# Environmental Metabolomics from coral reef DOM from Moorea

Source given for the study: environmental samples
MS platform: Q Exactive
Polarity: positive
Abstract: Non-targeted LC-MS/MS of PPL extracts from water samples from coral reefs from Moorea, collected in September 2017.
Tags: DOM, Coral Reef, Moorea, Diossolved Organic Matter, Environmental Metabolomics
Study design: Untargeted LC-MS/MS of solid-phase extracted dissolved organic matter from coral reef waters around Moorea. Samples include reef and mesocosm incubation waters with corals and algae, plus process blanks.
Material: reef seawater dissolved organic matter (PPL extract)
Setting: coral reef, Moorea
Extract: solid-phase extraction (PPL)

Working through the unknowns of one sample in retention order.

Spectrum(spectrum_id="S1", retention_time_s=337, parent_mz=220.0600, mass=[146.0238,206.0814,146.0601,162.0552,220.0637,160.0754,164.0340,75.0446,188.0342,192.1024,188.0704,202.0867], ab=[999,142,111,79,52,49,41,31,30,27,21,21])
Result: Neutral losses: C2H2O3 to 146.0601. Tentative formulas, best first: C11H10NO4+ 0.56. Top candidate: [M+H]+ of C11H9NO4. Under C11H10NO4+: fragments: 164.0340 C8H6NO3+, 162.0552 C9H8NO2+, 146.0601 C9H8NO+. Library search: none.

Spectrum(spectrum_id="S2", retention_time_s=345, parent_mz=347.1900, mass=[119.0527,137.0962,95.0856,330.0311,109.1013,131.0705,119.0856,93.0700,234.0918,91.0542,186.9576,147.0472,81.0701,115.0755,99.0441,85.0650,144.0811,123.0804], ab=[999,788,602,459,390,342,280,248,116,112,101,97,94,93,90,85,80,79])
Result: Low-mass fragments fit 144.0811 C10H10N+, 137.0962 C9H13O+, 131.0705 C6H11O3+, 123.0804 C8H11O+, 119.0856 C9H11+, 115.0755 C6H11O2+, 109.1013 C8H13+, 99.0441 C5H7O2+, 95.0856 C7H11+, 93.0700 C7H9+, 91.0542 C7H7+, 85.0650 C5H9O+, 81.0701 C6H9+. Formula: undetermined. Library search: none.

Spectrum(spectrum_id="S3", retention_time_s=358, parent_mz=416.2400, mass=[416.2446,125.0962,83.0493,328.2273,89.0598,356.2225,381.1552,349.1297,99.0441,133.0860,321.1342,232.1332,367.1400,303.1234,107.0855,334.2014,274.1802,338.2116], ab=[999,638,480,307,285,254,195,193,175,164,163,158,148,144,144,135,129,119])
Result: Low-mass fragments fit 133.0860 C6H13O3+, 125.0962 C8H13O+, 107.0855 C8H11+, 99.0441 C5H7O2+, 89.0598 C4H9O2+, 83.0493 C5H7O+. Commonly read as 133.0860 (polyethylene glycol unit), 89.0598 (polyethylene glycol unit), though other structures fit. Formula: undetermined. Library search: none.

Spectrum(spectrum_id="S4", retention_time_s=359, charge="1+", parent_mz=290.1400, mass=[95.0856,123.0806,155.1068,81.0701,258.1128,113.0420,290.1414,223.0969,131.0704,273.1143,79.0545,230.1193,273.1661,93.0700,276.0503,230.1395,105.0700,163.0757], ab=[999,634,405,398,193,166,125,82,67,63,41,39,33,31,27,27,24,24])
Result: Neutral losses: CH4O to 258.1128. Low-mass fragments fit 155.1068 C9H15O2+, 131.0704 C6H11O3+, 123.0806 C8H11O+, 95.0856 C7H11+, 81.0701 C6H9+. Tentative formulas, best first: C16H20NO4+ 0.29. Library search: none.

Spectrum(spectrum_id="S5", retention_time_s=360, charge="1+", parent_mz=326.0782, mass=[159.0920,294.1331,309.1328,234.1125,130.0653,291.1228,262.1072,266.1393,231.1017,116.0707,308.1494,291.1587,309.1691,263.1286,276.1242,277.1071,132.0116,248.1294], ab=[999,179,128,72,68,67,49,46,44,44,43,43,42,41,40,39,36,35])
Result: Low-mass fragments fit 130.0653 C9H8N+. Formula: undetermined. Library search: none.

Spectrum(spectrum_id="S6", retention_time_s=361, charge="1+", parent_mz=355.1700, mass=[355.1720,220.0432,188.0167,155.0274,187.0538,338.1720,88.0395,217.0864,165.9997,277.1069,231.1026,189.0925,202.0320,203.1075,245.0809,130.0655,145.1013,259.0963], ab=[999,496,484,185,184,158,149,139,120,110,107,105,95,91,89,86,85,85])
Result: Low-mass fragments fit 145.1013 C11H13+, 130.0655 C9H8N+, 88.0395 C3H6NO2+. Commonly read as 130.0655 (indole methylene), though other structures fit. Formula: undetermined. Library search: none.

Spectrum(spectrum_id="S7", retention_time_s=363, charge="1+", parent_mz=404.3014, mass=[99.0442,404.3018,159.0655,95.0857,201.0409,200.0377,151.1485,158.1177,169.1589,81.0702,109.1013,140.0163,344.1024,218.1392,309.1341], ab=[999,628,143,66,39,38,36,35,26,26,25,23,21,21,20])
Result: Tentative formulas, best first: C21H42NO6+ 0.52. Under C21H42NO6+: fragments: 159.0655 C7H11O4+, 99.0442 C5H7O2+, 95.0857 C7H11+. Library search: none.

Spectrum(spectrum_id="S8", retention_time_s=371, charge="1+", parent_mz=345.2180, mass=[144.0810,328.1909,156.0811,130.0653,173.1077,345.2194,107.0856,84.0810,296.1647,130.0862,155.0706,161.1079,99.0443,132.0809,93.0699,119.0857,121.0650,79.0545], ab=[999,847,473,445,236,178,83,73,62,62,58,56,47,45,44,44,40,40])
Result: Likely formula C20H28N2O3 ([M+H]+, ion C20H29N2O3+).
Annotated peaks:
345.2194: precursor
328.1909: C20H26NO3+ (NH3 lost)
296.1647: C19H22NO2+ (CH7NO lost)
173.1077: C11H13N2+
161.1079: C10H13N2+
156.0811: C11H10N+
155.0706: C8H11O3+
144.0810: C10H10N+
132.0809: C9H10N+
130.0862: C6H12NO2+
130.0653: C9H8N+
121.0650: C8H9O+
119.0857: C9H11+
107.0856: C8H11+
99.0443: C5H7O2+
93.0699: C7H9+
84.0810: C5H10N+
